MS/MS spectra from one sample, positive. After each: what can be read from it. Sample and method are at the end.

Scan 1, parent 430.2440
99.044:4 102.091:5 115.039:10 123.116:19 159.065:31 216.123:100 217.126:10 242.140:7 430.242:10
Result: Likely COC(=O)CCC(=O)OCCN1C(C)(C)CC(OC(=O)CCC(=O)OC)CC1(C)C (C21H35NO8, [M+H]+). Class: Carboxylic acids and derivatives. Elutes at 176 s.
Annotated peaks: 99.044 = C5H7O2+ | 102.091 = C5H12NO+ | 115.039 = C5H7O3+ (*C(=O)CCC(=O)OC) | 123.116 = C9H15+ | 159.065 = C7H11O4+ (*CCOC(=O)CCC(=O)OC) | 216.123 = C10H18NO4+ | 430.242 = precursor
Chance of each structure for C21H35NO8 [M+H]+: COC(=O)CCC(=O)OCCN1C(C)(C)CC(OC(=O)CCC(=O)OC)CC1(C)C 78% | something else 22%

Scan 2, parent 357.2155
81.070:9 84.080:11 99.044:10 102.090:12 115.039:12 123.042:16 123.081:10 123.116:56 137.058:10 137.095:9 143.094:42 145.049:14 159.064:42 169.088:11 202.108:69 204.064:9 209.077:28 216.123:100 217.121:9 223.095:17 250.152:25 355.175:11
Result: Reads as magnesium adduct ion (MgC17H34N2O2Cl+). Elutes at 178 s.

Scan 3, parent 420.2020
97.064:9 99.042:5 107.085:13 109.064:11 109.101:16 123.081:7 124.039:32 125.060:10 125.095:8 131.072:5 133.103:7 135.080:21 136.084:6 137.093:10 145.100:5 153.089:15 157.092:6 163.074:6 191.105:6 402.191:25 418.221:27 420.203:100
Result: Best ion formula, uncertain: C22H30NO7+. Elutes at 178 s.
Annotated peaks: 97.064 = C6H9O+ | 107.085 = C8H11+ | 109.064 = C7H9O+ | 109.101 = C8H13+ | 124.039 = C6H6NO2+ | 125.060 = C7H9O2+ | 131.072 = C9H9N+• | 135.080 = C9H11O+ | 145.100 = C11H13+ | 402.191 = C22H28NO6+ | 420.203 = precursor

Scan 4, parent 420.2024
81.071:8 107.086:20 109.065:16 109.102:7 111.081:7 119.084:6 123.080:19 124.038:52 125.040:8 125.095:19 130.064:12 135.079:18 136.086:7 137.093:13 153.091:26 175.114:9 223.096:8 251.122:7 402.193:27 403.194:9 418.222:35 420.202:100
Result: Best ion formula, uncertain: C22H30NO7+. This scan alone may not settle the call. Elutes at 180 s.
Annotated peaks: 107.086 = C8H11+ | 109.065 = C7H9O+ | 109.102 = C8H13+ | 111.081 = C7H11O+ | 124.038 = C6H6NO2+ | 130.064 = C9H8N+ | 135.079 = C9H11O+ | 153.091 = C9H13O2+ | 223.096 = C12H15O4+ | 420.202 = precursor
Chance of each structure for C22H29NO7 [M+H]+: CC(C=CC(O)=C1C(=O)CNC1=O)=CC(C)C1OC2(C)OC(C1C)C(O)C1OC12C 10% | something else 90%

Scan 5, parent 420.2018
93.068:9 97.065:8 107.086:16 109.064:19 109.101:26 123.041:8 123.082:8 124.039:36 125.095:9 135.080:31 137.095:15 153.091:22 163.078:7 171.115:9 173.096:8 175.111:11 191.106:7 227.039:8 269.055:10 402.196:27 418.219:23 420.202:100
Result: Best ion formula, uncertain: C22H30NO7+. Elutes at 183 s.
Annotated peaks: 97.065 = C6H9O+ | 107.086 = C8H11+ | 109.064 = C7H9O+ | 109.101 = C8H13+ | 124.039 = C6H6NO2+ | 125.095 = C8H13O+ | 135.080 = C9H11O+ | 137.095 = C9H13O+ | 153.091 = C9H13O2+ | 173.096 = C12H13O+ | 175.111 = C12H15O+ | 191.106 = C12H15O2+ | 420.202 = precursor
Chance of each structure for C22H29NO7 [M+H]+: CC(C=CC(O)=C1C(=O)CNC1=O)=CC(C)C1OC2(C)OC(C1C)C(O)C1OC12C 14% | something else 86%

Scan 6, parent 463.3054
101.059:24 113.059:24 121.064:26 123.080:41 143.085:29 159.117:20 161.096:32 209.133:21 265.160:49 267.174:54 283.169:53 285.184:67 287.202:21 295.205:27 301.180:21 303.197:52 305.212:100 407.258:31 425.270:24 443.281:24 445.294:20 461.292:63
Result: Ion formula C27H43O6+; adduct and structure open. Elutes at 196 s.

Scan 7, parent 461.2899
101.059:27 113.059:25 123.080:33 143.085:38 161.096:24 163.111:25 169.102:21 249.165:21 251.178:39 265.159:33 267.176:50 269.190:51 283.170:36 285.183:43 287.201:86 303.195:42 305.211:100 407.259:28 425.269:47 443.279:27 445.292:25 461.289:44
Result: Ion C27H41O6+, likely [M+H]+ of C27H40O6; structure open. Class: Steroids and steroid derivatives. Elutes at 196 s.
Annotated peaks: 101.059 = C5H9O2+ | 113.059 = C6H9O2+ | 143.085 = C11H11+ | 161.096 = C11H13O+ | 163.111 = C11H15O+ | 251.178 = C19H23+ | 269.190 = C19H25O+ | 287.201 = C19H27O2+ | 303.195 = C19H27O3+ | 305.211 = C19H29O3+ | 443.279 = C27H39O5+ | 461.289 = precursor
Chance of each structure for C27H40O6 [M+H]+: C=C1COC2(OC3CC4C5CC=C6CC(O)CC(O)C6(C)C5CCC4(C)C3C2C)C(O)C1O 7% | CC1COC2(OC3CC4C5CC(=O)C6CC(O)C(O)CC6(C)C5CCC4(C)C3C2C)C(=O)C1 6% | something else 87%

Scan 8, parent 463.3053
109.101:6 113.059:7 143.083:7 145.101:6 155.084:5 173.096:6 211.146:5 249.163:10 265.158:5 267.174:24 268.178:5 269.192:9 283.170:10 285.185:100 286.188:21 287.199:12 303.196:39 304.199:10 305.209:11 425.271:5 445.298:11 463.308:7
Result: Ion formula C27H43O6+; adduct and structure open. This scan alone may not settle the call. Elutes at 200 s.

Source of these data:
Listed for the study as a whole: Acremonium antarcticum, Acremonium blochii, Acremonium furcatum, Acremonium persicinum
Instrument: impact HD
Preparation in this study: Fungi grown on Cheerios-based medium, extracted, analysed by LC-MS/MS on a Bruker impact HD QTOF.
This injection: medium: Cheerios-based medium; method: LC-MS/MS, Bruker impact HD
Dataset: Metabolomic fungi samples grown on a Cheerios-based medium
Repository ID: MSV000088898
